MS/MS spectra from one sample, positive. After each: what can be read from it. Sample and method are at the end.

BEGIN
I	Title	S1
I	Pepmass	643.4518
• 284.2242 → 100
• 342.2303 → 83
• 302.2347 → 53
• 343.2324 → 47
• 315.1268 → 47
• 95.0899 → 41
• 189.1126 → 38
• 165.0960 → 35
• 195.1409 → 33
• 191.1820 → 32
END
No confident formula. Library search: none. Observed at 4.5 min.

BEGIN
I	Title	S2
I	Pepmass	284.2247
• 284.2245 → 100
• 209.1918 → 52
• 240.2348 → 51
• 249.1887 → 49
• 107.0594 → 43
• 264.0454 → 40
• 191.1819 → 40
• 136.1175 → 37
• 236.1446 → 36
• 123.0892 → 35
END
Losses from the precursor: H2O + NH3 to 249.1887, CO2 to 240.2348, C2H5NO2 to 209.1918. Fragment formulas: 249.1887 C16H25O2+, 240.2348 C15H30NO+, 209.1918 C14H25O+, 191.1819 C14H23+. Tentative composition C16H30NO3+. Observed at 4.5 min.

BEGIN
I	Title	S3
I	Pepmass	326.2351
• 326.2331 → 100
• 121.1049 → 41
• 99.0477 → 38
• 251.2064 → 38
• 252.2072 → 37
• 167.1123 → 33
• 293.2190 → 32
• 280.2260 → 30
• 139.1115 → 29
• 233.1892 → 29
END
Tentative composition C18H32NO4+. Much of the strong signal is not assigned to this ion. Observed at 4.5 min.

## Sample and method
Organism: Homo sapiens
Mass spectrometer: maXis
Study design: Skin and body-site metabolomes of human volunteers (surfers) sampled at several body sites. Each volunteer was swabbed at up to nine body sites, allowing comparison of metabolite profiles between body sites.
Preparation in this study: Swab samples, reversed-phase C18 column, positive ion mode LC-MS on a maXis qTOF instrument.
Material: swab, ear
Method: C18 column, positive mode, maXis
Dataset: Surferbiome Morocco
